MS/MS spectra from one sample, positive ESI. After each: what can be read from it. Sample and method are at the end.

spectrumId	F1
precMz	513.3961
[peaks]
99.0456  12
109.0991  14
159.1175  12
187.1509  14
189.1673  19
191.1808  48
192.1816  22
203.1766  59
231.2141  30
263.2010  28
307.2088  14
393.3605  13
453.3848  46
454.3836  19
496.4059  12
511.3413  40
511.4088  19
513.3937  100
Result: Composition C33H53O4+; not identified further. This scan alone may not settle the call. Much of the strong signal is not assigned to this ion. Retention time: 541 s.

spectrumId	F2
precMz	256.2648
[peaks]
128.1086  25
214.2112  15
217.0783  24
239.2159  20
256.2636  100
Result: Tentative composition C16H34NO+. This scan alone may not settle the call. Retention time: 542 s.

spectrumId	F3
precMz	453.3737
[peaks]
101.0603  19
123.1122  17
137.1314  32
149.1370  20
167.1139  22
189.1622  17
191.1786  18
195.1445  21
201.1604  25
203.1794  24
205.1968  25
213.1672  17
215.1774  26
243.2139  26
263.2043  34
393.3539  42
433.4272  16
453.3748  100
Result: Composition C31H49O2+; not identified further. This scan alone may not settle the call. Much of the strong signal is not assigned to this ion. Retention time: 543 s.

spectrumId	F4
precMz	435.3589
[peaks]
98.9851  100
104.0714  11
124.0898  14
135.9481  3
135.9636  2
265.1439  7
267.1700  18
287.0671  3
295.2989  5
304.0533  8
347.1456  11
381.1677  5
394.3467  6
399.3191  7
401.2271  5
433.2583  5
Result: Likely formula C24H51O4P ([M+H]+, ion C24H52O4P+). Class: Organic phosphoric acids and derivatives. Confidence 0.78. Retention time: 544 s.
Peaks: 295.2989 = C20H39O+; 267.1700 = C12H28O4P+; 98.9851 = H4O4P+
Ranked candidates for C24H51O4P [M+H]+: Tris(2-ethylhexyl)phosphate, CCCCC(CC)COP(=O)(OCC(CC)CCCC)OCC(CC)CCCC 43%; didodecyl hydrogen phosphate, CCCCCCCCCCCCOP(=O)(O)OCCCCCCCCCCCC 5%; trioctyl phosphate, CCCCCCCCOP(=O)(OCCCCCCCC)OCCCCCCCC 4%; not listed 48%

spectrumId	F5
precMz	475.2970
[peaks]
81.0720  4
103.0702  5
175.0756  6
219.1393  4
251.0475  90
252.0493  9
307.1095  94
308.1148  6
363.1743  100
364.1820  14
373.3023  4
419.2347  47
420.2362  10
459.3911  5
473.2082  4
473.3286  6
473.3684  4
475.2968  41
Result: Likely formula C28H43O4P ([M+H]+, ion C28H44O4P+). Class: Organic phosphoric acids and derivatives. Confidence 0.87. Retention time: 545 s.
Peaks: 475.2968 = C28H44O4P+ precursor; 419.2347 = C24H36O4P+ loss of C4H8; 363.1743 = C20H28O4P+; 307.1095 = C16H20O4P+
Ranked candidates for C28H43O4P [M+H]+: bis(2,4-ditert-butylphenyl) hydrogen phosphate, CC(C)(C)c1ccc(OP(=O)(O)Oc2ccc(C(C)(C)C)cc2C(C)(C)C)c(C(C)(C)C)c1 30%; bis(2,6-ditert-butylphenyl) hydrogen phosphate, CC(C)(C)c1cccc(C(C)(C)C)c1OP(=O)(O)Oc1c(C(C)(C)C)cccc1C(C)(C)C 7%; CC(C)(C)CC(C)(C)c1ccc(OP(=O)(O)Oc2ccc(C(C)(C)CC(C)(C)C)cc2)cc1 4%; bis(3,5-ditert-butylphenyl) hydrogen phosphate, CC(C)(C)c1cc(OP(=O)(O)Oc2cc(C(C)(C)C)cc(C(C)(C)C)c2)cc(C(C)(C)C)c1 3%; not listed 56%

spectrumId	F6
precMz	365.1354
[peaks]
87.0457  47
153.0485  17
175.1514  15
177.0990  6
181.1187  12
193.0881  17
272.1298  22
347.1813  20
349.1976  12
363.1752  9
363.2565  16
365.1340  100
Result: Tentative composition C20H22NaO5+. This scan alone may not settle the call. Much of the strong signal is not assigned to this ion. Retention time: 548 s.

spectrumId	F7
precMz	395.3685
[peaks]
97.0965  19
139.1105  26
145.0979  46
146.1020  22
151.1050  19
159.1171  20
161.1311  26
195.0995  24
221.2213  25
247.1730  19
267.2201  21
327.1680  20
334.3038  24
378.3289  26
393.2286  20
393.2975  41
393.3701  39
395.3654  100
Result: Tentative composition C29H47+. This scan alone may not settle the call. Much of the strong signal is not assigned to this ion. Retention time: 549 s.

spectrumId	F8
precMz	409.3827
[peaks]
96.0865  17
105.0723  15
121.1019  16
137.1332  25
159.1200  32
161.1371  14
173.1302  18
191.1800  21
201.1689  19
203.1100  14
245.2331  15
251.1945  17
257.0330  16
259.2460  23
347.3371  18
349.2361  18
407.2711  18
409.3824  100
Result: Composition C30H49+; not identified further. This scan alone may not settle the call. Much of the strong signal is not assigned to this ion. Retention time: 550 s.

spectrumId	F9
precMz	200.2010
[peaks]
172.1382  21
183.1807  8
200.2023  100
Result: Composition C12H26NO+; not identified further. This scan alone may not settle the call. Retention time: 551 s.

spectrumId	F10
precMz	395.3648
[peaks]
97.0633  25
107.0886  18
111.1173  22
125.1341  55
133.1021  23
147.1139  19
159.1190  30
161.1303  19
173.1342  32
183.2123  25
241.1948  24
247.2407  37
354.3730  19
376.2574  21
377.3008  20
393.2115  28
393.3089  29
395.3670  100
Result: Tentative composition C29H47+. This scan alone may not settle the call. Much of the strong signal is not assigned to this ion. Retention time: 551 s.

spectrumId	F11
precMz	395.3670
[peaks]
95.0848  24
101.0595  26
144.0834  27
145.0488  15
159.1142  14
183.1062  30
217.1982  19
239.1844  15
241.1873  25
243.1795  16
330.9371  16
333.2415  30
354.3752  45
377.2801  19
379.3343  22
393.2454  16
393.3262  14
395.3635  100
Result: Tentative composition C29H47+. This scan alone may not settle the call. Much of the strong signal is not assigned to this ion. Retention time: 552 s.

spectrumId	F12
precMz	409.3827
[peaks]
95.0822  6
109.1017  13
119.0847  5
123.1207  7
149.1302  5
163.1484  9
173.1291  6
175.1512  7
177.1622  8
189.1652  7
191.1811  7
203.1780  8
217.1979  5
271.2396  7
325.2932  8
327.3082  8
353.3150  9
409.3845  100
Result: Tentative composition C30H49+. Retention time: 553 s.

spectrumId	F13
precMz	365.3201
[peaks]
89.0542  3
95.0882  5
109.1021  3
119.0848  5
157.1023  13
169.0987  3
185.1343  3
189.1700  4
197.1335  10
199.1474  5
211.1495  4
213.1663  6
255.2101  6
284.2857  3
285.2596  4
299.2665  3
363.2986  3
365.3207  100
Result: Tentative composition C27H41+. This scan alone may not settle the call. Retention time: 555 s.

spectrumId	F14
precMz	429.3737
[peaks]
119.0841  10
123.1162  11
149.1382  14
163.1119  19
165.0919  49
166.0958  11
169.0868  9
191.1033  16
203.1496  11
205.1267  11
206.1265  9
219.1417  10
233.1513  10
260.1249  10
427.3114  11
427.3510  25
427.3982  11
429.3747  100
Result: Tentative composition C29H49O2+. Retention time: 559 s.

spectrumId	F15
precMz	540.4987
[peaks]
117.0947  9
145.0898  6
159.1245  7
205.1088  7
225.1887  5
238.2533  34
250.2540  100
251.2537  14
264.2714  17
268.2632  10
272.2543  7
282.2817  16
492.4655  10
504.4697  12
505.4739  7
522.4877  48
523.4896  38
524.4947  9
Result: Composition C33H66NO4+; not identified further. This scan alone may not settle the call. Confidence 0.98. Retention time: 559 s.
Peaks: 522.4877 = C33H64NO3+ loss of H2O; 268.2632 = C17H34NO+; 250.2540 = C17H32N+; 238.2533 = C16H32N+

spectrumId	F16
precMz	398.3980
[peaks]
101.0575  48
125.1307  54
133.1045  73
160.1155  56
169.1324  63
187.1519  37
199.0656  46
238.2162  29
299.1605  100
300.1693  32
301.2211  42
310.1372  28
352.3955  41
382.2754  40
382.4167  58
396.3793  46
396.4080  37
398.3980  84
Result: Tentative composition C25H52NO2+. This scan alone may not settle the call. Much of the strong signal is not assigned to this ion. Retention time: 559 s.

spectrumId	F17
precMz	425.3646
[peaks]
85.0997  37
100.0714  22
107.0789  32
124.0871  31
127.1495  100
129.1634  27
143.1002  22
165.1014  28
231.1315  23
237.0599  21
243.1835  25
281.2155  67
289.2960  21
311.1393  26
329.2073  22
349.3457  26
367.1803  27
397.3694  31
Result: Tentative composition C26H49O4+. This scan alone may not settle the call. Much of the strong signal is not assigned to this ion. Retention time: 559 s.

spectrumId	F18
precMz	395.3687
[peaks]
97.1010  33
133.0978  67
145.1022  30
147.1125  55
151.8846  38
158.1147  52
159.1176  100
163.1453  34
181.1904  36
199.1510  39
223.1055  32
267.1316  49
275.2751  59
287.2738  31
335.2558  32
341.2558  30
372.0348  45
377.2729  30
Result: Low-mass fragments fit 159.1176 C12H15+, 145.1022 C11H13+, 97.1010 C7H13+. Formula: undetermined. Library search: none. Retention time: 560 s.

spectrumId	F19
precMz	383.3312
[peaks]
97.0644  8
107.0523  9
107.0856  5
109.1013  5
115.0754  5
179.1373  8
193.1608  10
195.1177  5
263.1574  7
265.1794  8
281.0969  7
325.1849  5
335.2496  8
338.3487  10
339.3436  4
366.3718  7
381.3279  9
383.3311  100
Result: Tentative composition C27H43O+. The call may need more than this one scan. Retention time: 560 s.

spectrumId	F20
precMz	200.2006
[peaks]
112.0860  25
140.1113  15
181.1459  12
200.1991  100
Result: Composition C12H26NO+; not identified further. Retention time: 563 s.

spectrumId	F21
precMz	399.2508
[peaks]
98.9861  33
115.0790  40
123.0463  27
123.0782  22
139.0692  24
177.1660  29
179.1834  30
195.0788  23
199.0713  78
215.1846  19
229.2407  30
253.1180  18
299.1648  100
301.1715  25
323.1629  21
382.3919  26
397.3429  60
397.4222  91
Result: Composition C18H40O7P+; not identified further. This scan alone may not settle the call. Much of the strong signal is not assigned to this ion. Retention time: 565 s.

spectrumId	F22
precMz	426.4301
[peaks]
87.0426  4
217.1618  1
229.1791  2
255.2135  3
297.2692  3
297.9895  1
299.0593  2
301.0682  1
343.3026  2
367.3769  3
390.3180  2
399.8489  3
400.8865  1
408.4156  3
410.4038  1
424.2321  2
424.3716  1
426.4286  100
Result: Tentative composition C27H56NO2+. Retention time: 567 s.

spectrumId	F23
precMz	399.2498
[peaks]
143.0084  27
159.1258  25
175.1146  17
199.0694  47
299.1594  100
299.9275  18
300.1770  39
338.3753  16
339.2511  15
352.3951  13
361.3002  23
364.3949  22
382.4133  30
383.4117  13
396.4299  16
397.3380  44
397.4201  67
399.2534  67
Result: [M+H]+ of C18H39O7P; a weak lead is Tri(butoxyethyl)phosphate, CCCCOCCOP(=O)(OCCOCCCC)OCCOCCCC or something close to it. Much of the strong signal is not assigned to this ion. Retention time: 568 s.

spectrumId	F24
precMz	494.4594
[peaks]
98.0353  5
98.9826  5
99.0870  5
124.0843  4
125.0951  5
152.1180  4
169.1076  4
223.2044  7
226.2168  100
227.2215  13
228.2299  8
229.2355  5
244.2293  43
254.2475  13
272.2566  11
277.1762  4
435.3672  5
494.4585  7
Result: A weak lead: Cer 31:2;O2, C31H59NO3, [M+H]+. Confidence 0.61. Retention time: 570 s.
Peaks: 494.4585 = C31H60NO3+ precursor; 272.2566 = C16H34NO2+; 254.2475 = C16H32NO+; 228.2299 = C14H30NO+; 226.2168 = C14H28NO+; 223.2044 = C15H27O+; 125.0951 = C8H13O+

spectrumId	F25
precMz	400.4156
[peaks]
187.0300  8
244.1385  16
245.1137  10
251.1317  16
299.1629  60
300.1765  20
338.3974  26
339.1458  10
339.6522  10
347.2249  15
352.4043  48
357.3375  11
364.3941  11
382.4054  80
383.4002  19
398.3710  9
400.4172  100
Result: Precursor loses H2O to 382.4054, 2 H2O to 364.3941. Formula: undetermined. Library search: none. Retention time: 570 s.

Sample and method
Species: Homo sapiens
Acquired on: maXis
Preparation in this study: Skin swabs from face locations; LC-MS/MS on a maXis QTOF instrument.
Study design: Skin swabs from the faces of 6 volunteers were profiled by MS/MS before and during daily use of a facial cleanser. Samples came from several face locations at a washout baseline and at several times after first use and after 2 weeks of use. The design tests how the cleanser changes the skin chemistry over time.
Sample metadata: treatment: Colgate facial cleanser; time: day 1, 0 hours after first use; material: facial skin swab
Data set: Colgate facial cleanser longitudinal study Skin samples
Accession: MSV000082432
